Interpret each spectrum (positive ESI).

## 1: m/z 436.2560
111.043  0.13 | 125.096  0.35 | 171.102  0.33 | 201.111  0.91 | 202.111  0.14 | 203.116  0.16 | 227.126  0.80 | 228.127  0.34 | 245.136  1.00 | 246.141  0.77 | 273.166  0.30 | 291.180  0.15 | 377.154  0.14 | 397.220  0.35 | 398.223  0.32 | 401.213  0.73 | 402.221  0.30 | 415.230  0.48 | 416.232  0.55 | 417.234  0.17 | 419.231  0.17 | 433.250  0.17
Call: [M+NH4]+ of C20H34O9; best candidate, uncertain: (AA-BD)2 linear, O=C(O)CCCCC(=O)OCCCCOC(=O)CCCCC(=O)OCCCCO. A better scan would help confirm this. (p = 0.54). Eluted at 253 s.
Assigned peaks: 401.213 C20H33O8+; 291.180 C14H27O6+; 273.166 C14H25O5+; 245.136 C12H21O5+; 227.126 C12H19O4+; 201.111 C10H17O4+; 171.102 C9H15O3+; 125.096 C8H13O+; 111.043 C6H7O2+
Ranked candidates for C20H34O9 [M+NH4]+: 54% (AA-BD)2 linear, O=C(O)CCCCC(=O)OCCCCOC(=O)CCCCC(=O)OCCCCO; 46% other

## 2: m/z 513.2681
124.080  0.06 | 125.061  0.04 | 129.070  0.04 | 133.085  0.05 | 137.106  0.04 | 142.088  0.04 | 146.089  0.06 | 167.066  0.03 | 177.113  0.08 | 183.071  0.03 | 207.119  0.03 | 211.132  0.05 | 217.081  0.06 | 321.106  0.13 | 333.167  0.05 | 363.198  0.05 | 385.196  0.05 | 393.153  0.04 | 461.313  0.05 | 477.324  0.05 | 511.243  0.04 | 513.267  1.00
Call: Ion formula probably C24H42NaO10+. Another ion of the same compound would help confirm this. Eluted at 262 s.

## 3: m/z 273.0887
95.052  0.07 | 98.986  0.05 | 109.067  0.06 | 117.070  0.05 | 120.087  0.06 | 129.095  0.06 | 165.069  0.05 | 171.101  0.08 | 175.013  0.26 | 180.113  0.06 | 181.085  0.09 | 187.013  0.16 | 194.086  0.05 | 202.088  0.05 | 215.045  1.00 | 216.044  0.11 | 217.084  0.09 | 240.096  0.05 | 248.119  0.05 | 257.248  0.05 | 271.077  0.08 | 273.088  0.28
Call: Ion formula probably C12H18O5P+. A better scan would help confirm this. (p = 0.73). Eluted at 235 s.
Assigned peaks: 273.088 C12H18O5P+ precursor; 215.045 C9H12O4P+; 187.013 C7H8O4P+; 175.013 C6H8O4P+; 117.070 C9H9+; 98.986 H4O4P+

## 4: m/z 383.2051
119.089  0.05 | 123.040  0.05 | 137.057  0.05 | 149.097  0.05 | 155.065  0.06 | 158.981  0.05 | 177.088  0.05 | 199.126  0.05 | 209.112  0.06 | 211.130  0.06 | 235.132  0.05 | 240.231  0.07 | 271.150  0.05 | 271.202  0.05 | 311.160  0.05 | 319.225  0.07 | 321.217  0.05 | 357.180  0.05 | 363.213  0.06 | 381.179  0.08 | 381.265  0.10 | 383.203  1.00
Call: Ion formula probably C20H31O7+. Another ion of the same compound would help confirm this. Eluted at 274 s.

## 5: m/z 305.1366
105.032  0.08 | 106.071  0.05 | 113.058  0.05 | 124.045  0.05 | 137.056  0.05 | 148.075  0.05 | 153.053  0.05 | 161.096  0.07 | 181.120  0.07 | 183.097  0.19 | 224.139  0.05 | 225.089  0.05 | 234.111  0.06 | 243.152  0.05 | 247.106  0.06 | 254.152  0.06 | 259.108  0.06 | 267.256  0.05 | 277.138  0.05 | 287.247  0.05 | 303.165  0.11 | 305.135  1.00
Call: Ion formula probably C15H22NaO5+. Eluted at 269 s.

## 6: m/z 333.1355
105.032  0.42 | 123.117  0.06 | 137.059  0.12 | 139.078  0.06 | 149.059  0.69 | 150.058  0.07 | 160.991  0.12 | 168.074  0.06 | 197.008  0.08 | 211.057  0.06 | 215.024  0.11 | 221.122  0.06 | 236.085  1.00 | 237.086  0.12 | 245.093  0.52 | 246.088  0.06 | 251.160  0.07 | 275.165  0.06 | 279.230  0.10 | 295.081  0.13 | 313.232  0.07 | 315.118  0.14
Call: Reads as calcium adduct ion (CaC17H25O4+). (p = 0.50). Eluted at 239 s.

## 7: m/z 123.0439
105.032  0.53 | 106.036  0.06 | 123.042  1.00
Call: C7H7O2+; most likely C7H6O2 as [M+H]+. No structure assigned. (p = 0.77). Eluted at 232 s.
Assigned peaks: 123.042 C7H7O2+ precursor; 105.032 C7H5O+

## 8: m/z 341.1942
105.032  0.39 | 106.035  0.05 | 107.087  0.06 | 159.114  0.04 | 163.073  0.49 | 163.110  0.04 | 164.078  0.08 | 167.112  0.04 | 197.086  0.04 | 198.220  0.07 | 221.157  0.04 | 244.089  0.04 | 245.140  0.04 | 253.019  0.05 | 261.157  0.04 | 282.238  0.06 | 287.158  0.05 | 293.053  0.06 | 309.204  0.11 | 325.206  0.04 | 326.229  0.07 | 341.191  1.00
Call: C16H30NaO6+; most likely C16H30O6 as [M+Na]+. No structure assigned. Likely class: Fatty Acyls. Another ion of the same compound would help confirm this. (p = 0.85). Eluted at 243 s.
Assigned peaks: 341.191 C16H30NaO6+ precursor; 107.087 C8H11+

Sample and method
Source: Homo sapiens
Mass spectrometer: maXis
Preparation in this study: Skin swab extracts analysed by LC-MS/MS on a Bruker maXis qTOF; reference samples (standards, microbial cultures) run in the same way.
Material: skin swab
Project: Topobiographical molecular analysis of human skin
